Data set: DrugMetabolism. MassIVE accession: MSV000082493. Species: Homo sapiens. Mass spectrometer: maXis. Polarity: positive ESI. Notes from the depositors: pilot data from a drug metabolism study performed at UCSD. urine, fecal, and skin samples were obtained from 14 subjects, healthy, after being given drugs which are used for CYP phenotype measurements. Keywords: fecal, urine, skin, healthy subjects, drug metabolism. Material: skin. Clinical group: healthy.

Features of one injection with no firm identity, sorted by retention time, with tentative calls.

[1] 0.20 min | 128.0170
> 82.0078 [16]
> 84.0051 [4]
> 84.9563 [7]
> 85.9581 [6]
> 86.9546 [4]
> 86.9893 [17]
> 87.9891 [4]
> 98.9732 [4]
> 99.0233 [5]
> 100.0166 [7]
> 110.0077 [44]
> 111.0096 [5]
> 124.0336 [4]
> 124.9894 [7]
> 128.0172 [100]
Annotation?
Composition C5H6NOS+; not identified further. A better scan would help confirm this.

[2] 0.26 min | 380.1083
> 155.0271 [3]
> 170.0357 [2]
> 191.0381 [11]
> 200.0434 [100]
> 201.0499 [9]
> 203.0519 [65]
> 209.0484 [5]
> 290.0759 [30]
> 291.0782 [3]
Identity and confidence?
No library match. Ranked ion formulas (unconfirmed): C19H17F3NO4+ (100% of fragment height). Mass differences fit C6H12O6 to 200.0434.

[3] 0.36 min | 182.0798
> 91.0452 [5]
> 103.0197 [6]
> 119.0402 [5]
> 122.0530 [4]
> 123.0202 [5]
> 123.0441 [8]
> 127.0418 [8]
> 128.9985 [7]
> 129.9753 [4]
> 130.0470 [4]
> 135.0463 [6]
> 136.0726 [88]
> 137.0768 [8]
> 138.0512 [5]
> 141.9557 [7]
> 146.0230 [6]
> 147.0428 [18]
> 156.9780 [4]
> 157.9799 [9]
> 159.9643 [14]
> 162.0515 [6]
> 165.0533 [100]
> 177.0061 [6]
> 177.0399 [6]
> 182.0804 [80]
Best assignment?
Composition C9H12NO3+; not identified further. A better scan would help confirm this. Estimated probability 0.98.
Peaks:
123.0441: C7H7O2+ (loss of C2H5NO)
147.0428: C9H7O2+ (loss of H2O + NH3)
165.0533: C9H9O3+ (loss of NH3)
182.0804: precursor

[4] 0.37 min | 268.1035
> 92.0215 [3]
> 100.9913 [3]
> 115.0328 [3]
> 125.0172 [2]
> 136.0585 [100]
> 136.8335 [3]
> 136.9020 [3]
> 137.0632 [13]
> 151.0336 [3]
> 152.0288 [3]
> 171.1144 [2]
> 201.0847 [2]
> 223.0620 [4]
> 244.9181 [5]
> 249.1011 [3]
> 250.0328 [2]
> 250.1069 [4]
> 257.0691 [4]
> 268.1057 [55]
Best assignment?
[M+H]+ of C10H13N5O4; a weak lead is Adenosine, Nc1ncnc2c1ncn2C1OC(CO)C(O)C1O or something close to it. A better scan would help confirm this. Estimated probability 0.61.
Chance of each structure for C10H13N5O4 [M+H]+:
Adenosine, Nc1ncnc2c1ncn2C1OC(CO)C(O)C1O (30%)
something else (70%)

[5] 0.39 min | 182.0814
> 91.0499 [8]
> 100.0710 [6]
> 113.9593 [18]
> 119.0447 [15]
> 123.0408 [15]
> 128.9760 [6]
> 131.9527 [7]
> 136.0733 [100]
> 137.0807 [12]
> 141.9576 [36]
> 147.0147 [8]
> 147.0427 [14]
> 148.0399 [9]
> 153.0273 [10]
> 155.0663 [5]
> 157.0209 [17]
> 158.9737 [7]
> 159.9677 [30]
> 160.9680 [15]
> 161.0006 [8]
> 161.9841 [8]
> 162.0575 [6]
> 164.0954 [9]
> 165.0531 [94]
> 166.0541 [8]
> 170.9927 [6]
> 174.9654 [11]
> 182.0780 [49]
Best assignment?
Composition C9H12NO3+; not identified further. A better scan would help confirm this.

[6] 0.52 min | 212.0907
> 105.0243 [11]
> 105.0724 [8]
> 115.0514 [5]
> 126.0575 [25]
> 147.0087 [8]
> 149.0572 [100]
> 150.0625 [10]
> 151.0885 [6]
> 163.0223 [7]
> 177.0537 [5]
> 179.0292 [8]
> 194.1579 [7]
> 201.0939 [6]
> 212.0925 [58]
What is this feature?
Ion formula probably C10H14NO4+. A better scan would help confirm this. Some main peaks are unassigned, so the spectrum may be mixed.

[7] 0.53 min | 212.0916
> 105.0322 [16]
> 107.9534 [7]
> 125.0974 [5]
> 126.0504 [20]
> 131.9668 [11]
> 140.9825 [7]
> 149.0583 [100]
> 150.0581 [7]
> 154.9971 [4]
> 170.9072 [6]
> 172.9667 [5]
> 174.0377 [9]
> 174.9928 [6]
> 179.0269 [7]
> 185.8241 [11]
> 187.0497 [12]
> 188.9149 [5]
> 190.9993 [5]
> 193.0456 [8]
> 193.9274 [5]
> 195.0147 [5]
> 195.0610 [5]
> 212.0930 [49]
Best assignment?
Ion formula probably C10H14NO4+. Estimated probability 0.60.
Chance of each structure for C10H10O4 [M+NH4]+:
2-formyloxyethyl benzoate, O=COCCOC(=O)c1ccccc1 (in silico) (15%)
something else (85%)
Peaks:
105.0322: C7H5O+
149.0583: C9H9O2+ (loss of CH5NO2)
212.0930: precursor

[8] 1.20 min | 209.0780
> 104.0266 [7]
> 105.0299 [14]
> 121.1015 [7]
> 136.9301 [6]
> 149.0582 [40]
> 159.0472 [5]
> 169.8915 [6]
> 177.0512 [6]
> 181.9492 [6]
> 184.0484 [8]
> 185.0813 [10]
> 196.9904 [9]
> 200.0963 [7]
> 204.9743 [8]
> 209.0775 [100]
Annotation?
Ion formula probably C9H14NaO4+. Estimated probability 0.61.
Chance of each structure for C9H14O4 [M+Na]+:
methyl 2-hydroxy-2-(2-oxocyclohexyl)acetate, COC(=O)C(O)C1CCCCC1=O (15%)
something else (85%)
Peaks:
105.0299: C5H6NaO+
177.0512: C8H10NaO3+ (loss of CH4O)
185.0813: C9H13O4+ (loss of HNa)
209.0775: precursor

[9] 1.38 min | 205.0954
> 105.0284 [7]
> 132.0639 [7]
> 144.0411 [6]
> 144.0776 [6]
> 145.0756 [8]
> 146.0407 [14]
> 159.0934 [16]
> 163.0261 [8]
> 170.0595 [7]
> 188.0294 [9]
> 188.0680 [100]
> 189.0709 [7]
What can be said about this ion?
Ion formula probably C11H13N2O2+. Estimated probability 0.79.
Peaks:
145.0756: C9H9N2+ (loss of C2H4O2)
170.0595: C11H8NO+ (loss of H2O + NH3)
188.0680: C11H10NO2+ (loss of NH3)

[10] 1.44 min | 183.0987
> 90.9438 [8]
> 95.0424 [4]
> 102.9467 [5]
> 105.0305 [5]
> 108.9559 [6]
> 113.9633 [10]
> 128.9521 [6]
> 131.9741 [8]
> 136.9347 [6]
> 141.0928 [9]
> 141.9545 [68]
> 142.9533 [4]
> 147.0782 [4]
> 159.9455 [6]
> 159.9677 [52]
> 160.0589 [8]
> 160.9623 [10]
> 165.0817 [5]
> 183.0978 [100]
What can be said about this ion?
Reads as inorganic or metal-containing ion. Estimated probability 0.80.

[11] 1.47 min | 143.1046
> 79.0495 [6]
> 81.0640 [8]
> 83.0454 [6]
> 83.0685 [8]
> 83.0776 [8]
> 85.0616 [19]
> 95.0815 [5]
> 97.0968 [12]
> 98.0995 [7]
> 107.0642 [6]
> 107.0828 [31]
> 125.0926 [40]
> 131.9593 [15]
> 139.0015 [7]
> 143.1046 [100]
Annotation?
Ion formula probably C6H16NaO2+. Another ion of the same compound would help confirm this.

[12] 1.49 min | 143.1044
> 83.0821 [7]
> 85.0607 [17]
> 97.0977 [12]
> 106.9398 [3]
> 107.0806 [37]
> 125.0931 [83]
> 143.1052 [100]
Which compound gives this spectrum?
Ion formula probably C6H16NaO2+. Another ion of the same compound would help confirm this. Estimated probability 0.85.
Peaks:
125.0931: C6H14NaO+ (loss of H2O)
143.1052: precursor

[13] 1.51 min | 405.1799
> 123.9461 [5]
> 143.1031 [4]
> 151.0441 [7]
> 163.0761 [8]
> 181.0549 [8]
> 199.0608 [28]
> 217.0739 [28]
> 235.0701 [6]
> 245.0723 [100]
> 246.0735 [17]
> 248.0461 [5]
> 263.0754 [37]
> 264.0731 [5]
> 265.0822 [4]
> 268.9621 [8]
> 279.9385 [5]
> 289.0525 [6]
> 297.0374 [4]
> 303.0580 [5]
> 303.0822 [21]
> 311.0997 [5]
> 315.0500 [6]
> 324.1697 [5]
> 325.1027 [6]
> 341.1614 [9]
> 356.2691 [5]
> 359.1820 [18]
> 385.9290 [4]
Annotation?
Ion formula probably C24H25N2O4+. A better scan would help confirm this. Estimated probability 0.78.
Peaks:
163.0761: C10H11O2+
217.0739: C15H9N2+
235.0701: C11H11N2O4+
245.0723: C16H9N2O+
311.0997: C17H15N2O4+ (loss of C7H10)
341.1614: C23H21N2O+ (loss of CH2O2 + H2O)

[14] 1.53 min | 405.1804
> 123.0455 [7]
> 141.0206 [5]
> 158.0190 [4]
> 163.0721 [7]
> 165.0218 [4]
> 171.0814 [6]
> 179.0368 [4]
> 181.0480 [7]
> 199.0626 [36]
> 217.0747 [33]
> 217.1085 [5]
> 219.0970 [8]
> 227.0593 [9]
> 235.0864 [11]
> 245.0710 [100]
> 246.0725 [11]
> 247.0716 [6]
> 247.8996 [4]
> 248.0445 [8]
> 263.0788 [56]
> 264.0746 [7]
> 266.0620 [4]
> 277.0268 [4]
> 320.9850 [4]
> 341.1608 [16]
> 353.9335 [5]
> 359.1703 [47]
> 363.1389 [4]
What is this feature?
Ion formula probably C24H25N2O4+. A better scan would help confirm this. Estimated probability 0.76.
Peaks:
163.0721: C5H11N2O4+
171.0814: C12H11O+
181.0480: C9H9O4+
217.0747: C15H9N2+
235.0864: C15H11N2O+
245.0710: C16H9N2O+
263.0788: C16H11N2O2+
359.1703: C23H23N2O2+ (loss of CH2O2)

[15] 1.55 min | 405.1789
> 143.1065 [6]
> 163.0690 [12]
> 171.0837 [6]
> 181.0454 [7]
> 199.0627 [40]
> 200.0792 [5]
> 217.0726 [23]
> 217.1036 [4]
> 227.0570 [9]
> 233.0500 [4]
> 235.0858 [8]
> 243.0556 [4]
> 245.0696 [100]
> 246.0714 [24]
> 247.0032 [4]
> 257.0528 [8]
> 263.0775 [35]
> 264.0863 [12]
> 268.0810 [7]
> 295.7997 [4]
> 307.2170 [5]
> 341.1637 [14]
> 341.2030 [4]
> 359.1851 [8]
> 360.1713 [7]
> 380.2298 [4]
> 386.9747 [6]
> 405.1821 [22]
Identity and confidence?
Ion formula probably C24H25N2O4+. A better scan would help confirm this. Estimated probability 0.72.
Peaks:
143.1065: C8H15O2+
163.0690: C5H11N2O4+
235.0858: C15H11N2O+
245.0696: C16H9N2O+
257.0528: C13H9N2O4+
263.0775: C16H11N2O2+
341.1637: C23H21N2O+ (loss of CH2O2 + H2O)
405.1821: precursor
